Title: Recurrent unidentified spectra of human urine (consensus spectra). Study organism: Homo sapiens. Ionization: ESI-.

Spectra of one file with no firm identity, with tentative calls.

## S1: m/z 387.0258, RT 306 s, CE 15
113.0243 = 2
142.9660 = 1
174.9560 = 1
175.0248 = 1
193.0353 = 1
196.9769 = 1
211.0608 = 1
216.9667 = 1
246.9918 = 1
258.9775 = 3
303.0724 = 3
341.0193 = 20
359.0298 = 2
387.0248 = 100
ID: Precursor loses CH2O2 to 341.0193. Fragments with one fitting formula: 113.0243 C5H5O3-. Candidate ion formulas, none certain: C13H17Cl2O9-, score 0.16.

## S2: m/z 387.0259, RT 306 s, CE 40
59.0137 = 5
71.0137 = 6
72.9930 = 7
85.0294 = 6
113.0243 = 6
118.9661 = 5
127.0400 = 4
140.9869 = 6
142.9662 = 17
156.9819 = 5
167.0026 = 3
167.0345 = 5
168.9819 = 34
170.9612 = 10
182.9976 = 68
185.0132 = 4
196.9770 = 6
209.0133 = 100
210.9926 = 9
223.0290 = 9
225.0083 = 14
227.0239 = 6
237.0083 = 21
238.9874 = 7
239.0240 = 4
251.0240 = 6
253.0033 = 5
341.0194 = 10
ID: Fragments with one fitting formula: 113.0243 C5H5O3-, 85.0294 C4H5O2-, 72.9930 C2HO3-, 71.0137 C3H3O2-. Candidate ion formulas, none certain: C11H17O11P2-, score 0.47; C12H11N4O9S-, score 0.15; C13H17Cl2O9-, score 0.10.

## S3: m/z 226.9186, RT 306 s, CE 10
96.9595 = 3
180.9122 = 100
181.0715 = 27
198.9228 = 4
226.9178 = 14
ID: Reads as inorganic or metal-containing ion. Estimated probability 0.80.

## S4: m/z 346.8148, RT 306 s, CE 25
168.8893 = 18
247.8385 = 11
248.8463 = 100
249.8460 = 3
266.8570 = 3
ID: Reads as inorganic or metal-containing ion. Estimated probability 0.80.

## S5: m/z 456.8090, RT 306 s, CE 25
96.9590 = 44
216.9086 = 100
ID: Reads as inorganic or metal-containing ion. Estimated probability 0.80.

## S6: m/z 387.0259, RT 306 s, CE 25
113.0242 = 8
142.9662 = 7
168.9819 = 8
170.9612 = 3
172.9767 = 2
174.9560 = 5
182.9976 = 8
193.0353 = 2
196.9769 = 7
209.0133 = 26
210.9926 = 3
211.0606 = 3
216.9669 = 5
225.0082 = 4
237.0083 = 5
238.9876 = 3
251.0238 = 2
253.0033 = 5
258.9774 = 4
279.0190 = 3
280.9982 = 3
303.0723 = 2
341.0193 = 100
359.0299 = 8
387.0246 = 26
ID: Precursor loses CH2O2 to 341.0193. Fragments with one fitting formula: 113.0242 C5H5O3-. Candidate ion formulas, none certain: C11H17O11P2-, score 0.40; C12H11N4O9S-, score 0.16; C14H12ClN2O9-, score 0.12.

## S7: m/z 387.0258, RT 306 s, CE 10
113.0240 = 1 C5H5O3-
175.0243 = 1 C6H7O6-
258.9770 = 1 C5H7O10S- loss of C6H8O3
303.0724 = 2
341.0186 = 2 C10H13O11S- loss of CH2O2
387.0247 = 100 precursor
ID: Best ion formula, uncertain: C11H15O13S-. Estimated probability 0.58.

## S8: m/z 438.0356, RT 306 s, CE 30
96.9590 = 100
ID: Reads as inorganic or metal-containing ion. Estimated probability 0.80.

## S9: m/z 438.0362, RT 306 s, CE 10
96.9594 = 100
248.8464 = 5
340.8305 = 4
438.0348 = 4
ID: Reads as inorganic or metal-containing ion. Estimated probability 0.80.

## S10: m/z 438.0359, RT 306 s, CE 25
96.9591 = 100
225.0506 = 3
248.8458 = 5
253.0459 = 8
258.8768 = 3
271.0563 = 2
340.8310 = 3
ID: Reads as inorganic or metal-containing ion. Estimated probability 0.80.

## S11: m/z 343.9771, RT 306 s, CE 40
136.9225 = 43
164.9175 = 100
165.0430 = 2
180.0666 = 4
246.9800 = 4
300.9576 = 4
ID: Reads as inorganic or metal-containing ion. Estimated probability 0.80.

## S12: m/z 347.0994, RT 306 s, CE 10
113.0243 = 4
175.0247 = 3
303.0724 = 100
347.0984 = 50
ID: Candidate ion formulas, none certain: C14H19O10-, score 0.65.

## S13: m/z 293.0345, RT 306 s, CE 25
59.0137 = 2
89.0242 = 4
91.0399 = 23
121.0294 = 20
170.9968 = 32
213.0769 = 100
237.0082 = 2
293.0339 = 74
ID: Precursor loses SO3 to 213.0769. Candidate ion formulas, none certain: C10H13O8S-, score 0.80. The first would be C10H14O8S as [M-H]-. If C10H13O8S-: fragments: 213.0769 C10H13O5-, 170.9968 C3H7O6S-, 121.0294 C7H5O2-, 91.0399 C3H7O3-.

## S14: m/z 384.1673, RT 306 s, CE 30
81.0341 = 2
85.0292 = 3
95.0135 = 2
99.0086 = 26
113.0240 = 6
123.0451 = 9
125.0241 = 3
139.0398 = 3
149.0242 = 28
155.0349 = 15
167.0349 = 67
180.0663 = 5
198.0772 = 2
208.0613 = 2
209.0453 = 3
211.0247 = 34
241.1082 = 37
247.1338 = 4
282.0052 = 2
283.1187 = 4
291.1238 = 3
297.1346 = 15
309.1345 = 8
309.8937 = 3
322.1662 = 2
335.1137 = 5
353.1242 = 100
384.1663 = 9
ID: Precursor loses CH5N to 353.1242. Candidate ion formulas, none certain: C18H26NO8-, score 0.65. The first would be C18H27NO8 as [M-H]-. If C18H26NO8-: peaks explained: 353.1242 C17H21O8-, 335.1137 C17H19O7-, 309.1345 C16H21O6-, 297.1346 C15H21O6-, 247.1338 C15H19O3-, 241.1082 C12H17O5-, 211.0247 C9H7O6-, 180.0663 C9H10NO3-, 167.0349 C8H7O4-, 155.0349 C7H7O4-, 149.0242 C8H5O3-, 123.0451 C7H7O2-, 113.0240 C5H5O3-, 99.0086 C4H3O3-.

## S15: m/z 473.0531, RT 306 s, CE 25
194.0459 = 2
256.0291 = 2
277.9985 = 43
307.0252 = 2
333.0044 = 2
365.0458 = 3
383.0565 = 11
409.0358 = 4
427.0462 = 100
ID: Precursor loses CH2O2 to 427.0462. Candidate ion formulas, none certain: C13H17N2O17-, score 0.59; C17H17N2O12S-, score 0.19. If C13H17N2O17-: fragment formulas: 427.0462 C12H15N2O15-, 383.0565 C11H15N2O13-, 277.9985 C4H8NO13-.

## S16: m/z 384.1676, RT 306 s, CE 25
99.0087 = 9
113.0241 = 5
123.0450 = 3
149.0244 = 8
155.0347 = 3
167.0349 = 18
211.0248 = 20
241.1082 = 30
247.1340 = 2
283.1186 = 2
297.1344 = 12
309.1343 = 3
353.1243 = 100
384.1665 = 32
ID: Precursor loses CH5N to 353.1243. Candidate ion formulas, none certain: C18H26NO8-, score 0.57. The first would be C18H27NO8 as [M-H]-. If C18H26NO8-: main product ions: 353.1243 C17H21O8-, 297.1344 C15H21O6-, 241.1082 C12H17O5-, 211.0248 C9H7O6-, 167.0349 C8H7O4-, 149.0244 C8H5O3-, 113.0241 C5H5O3-, 99.0087 C4H3O3-.

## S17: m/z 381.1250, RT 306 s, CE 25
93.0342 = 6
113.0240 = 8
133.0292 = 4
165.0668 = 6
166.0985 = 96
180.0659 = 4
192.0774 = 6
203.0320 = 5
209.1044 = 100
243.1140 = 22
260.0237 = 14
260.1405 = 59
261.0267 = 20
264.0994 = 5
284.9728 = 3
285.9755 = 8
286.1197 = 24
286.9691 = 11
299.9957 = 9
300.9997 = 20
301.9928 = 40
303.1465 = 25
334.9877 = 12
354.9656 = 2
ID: Fragments with one fitting formula: 113.0240 C5H5O3-. Candidate ion formulas, none certain: C16H21N4O5S-, score 0.14.

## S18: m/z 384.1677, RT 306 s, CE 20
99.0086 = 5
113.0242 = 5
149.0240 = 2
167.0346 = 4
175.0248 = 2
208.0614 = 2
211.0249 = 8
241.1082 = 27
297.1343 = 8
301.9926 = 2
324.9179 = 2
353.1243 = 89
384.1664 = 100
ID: Precursor loses CH5N to 353.1243. Candidate ion formulas, none certain: C18H26NO8-, score 0.54. The first would be C18H27NO8 as [M-H]-. If C18H26NO8-: peaks explained: 353.1243 C17H21O8-, 297.1343 C15H21O6-, 241.1082 C12H17O5-, 211.0249 C9H7O6-, 167.0346 C8H7O4-, 113.0242 C5H5O3-, 99.0086 C4H3O3-.

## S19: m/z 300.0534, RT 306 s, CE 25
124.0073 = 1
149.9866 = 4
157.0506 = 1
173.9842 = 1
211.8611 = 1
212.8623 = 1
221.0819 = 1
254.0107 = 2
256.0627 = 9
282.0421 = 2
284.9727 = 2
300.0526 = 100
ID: Precursor loses H2O to 282.0421, CO2 to 256.0627, C2H6O to 254.0107.
